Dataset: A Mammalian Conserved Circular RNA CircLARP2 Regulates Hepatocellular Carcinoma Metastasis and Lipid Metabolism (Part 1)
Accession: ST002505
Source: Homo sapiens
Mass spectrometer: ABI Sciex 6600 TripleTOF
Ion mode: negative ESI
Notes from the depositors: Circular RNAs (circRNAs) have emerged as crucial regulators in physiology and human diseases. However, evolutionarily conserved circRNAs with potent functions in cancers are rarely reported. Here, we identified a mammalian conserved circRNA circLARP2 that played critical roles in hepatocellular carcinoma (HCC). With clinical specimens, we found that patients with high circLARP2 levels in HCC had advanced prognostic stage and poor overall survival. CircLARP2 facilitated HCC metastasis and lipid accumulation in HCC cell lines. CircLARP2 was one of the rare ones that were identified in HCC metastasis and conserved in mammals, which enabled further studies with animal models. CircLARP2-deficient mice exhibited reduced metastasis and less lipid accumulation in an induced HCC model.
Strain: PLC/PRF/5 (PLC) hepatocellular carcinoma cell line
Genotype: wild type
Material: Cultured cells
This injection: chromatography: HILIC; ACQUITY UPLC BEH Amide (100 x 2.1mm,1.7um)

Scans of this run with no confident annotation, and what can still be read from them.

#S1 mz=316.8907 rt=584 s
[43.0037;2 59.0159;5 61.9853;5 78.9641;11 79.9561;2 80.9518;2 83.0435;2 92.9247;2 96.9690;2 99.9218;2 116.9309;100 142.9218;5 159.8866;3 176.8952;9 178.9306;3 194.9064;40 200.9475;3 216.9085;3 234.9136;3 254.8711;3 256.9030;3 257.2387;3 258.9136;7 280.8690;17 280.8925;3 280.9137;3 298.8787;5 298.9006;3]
Likely inorganic or metal-containing ion. The spectrum may be mixed.

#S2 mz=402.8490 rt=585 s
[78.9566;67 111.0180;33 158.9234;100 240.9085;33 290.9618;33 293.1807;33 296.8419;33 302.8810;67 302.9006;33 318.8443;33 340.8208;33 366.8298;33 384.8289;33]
Likely inorganic or metal-containing ion. The spectrum may be mixed.

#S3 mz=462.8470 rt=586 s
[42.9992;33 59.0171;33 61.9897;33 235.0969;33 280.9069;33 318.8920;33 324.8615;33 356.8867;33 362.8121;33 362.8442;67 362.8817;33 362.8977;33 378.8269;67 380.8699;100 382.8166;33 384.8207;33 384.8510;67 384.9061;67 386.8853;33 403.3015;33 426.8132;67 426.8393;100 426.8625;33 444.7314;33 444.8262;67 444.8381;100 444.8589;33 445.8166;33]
Likely inorganic or metal-containing ion. The spectrum may be mixed.

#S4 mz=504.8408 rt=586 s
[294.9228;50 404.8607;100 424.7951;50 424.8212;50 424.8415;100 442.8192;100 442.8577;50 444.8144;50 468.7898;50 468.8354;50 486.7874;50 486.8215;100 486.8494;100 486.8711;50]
Likely inorganic or metal-containing ion.

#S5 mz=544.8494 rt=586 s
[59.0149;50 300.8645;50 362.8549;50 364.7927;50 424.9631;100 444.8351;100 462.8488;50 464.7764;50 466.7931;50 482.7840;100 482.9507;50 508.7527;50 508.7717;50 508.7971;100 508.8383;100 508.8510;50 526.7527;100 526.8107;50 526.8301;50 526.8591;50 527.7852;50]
Likely inorganic or metal-containing ion.

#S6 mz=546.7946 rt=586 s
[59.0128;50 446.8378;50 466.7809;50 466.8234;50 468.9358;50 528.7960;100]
Likely inorganic or metal-containing ion. The spectrum may be mixed.

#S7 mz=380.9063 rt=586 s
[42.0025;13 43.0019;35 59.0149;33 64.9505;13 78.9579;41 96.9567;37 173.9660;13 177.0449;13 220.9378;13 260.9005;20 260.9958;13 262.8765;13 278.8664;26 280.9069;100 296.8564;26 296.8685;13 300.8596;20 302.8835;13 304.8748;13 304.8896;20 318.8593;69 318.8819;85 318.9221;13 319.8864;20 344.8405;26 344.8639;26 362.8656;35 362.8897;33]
Likely inorganic or metal-containing ion. The spectrum may be mixed.

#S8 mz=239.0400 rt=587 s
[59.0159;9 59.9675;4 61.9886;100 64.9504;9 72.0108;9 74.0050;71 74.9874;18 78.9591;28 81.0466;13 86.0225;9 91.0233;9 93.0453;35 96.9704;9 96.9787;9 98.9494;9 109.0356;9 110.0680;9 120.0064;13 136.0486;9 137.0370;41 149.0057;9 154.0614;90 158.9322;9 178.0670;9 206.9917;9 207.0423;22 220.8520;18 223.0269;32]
No confident match or formula.

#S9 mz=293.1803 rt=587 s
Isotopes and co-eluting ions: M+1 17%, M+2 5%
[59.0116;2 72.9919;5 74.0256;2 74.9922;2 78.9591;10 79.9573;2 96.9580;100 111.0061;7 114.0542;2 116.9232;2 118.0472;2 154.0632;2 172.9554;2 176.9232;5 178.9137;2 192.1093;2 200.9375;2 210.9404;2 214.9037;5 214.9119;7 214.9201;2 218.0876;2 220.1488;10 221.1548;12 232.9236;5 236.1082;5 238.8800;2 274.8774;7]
Ion formula C14H29O4S-; adduct and structure open. This scan alone may not settle the call. Much of the strong signal is not assigned to this ion.

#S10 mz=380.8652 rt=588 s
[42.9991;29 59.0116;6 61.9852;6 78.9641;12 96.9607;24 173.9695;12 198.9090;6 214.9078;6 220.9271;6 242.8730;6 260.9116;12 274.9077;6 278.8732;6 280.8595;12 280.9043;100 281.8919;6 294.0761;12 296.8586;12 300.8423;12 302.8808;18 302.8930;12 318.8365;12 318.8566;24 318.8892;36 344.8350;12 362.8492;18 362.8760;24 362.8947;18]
Likely inorganic or metal-containing ion. The spectrum may be mixed.

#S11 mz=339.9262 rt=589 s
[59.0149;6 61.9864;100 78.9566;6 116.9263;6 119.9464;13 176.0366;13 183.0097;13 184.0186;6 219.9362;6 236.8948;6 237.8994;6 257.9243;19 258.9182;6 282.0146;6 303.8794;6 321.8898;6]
Likely inorganic or metal-containing ion.

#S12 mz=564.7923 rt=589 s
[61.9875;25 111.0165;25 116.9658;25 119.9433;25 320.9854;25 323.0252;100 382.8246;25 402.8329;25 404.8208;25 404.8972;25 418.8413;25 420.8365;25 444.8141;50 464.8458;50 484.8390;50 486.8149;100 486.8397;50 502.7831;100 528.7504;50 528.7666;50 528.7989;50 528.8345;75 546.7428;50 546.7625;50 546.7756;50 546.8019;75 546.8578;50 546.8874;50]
Likely inorganic or metal-containing ion. The spectrum may be mixed.

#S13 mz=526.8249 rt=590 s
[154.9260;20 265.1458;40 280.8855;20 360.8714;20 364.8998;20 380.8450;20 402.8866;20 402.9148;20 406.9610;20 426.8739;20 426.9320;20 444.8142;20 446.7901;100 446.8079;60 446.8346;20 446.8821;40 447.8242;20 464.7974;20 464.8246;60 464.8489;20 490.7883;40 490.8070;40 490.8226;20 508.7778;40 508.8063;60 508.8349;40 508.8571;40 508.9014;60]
Likely inorganic or metal-containing ion. The spectrum may be mixed.

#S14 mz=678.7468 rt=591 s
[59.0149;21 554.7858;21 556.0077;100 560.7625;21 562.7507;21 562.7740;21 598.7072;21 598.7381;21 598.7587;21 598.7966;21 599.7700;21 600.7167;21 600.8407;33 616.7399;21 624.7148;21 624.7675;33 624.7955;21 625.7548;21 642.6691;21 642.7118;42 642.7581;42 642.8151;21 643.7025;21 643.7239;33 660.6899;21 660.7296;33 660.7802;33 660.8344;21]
Likely inorganic or metal-containing ion. The spectrum may be mixed.

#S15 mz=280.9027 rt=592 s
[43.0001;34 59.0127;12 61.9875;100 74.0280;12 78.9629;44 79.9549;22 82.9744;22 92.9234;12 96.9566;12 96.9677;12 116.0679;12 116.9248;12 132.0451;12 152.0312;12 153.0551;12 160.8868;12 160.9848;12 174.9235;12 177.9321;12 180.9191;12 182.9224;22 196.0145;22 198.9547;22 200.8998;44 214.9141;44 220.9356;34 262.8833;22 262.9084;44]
Likely inorganic or metal-containing ion. The spectrum may be mixed.

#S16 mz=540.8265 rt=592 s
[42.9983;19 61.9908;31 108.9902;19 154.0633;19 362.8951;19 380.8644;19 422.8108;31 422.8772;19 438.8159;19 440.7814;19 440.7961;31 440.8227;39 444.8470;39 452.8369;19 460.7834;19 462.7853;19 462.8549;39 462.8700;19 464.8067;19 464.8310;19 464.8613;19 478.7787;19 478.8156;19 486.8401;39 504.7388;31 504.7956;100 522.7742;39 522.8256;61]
Likely inorganic or metal-containing ion. The spectrum may be mixed.

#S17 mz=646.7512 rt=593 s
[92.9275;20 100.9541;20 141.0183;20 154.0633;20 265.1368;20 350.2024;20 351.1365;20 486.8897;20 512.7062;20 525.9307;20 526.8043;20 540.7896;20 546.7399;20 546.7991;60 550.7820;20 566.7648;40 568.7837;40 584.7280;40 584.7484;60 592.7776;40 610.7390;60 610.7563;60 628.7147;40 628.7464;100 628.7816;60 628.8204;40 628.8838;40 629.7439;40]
Likely inorganic or metal-containing ion. The spectrum may be mixed.

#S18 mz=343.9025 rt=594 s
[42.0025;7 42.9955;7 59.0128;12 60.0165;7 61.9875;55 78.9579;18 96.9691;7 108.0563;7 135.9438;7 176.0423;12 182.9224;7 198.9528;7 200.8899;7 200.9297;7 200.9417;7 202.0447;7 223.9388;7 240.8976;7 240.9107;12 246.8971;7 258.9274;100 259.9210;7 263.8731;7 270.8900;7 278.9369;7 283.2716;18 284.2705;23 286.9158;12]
Likely inorganic or metal-containing ion. The spectrum may be mixed.

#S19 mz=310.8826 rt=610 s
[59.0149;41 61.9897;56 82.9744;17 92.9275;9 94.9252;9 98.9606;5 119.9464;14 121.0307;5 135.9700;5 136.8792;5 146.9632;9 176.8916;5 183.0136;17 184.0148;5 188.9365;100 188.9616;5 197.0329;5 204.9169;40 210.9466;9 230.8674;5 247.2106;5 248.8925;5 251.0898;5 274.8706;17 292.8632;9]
Likely inorganic or metal-containing ion. The spectrum may be mixed.
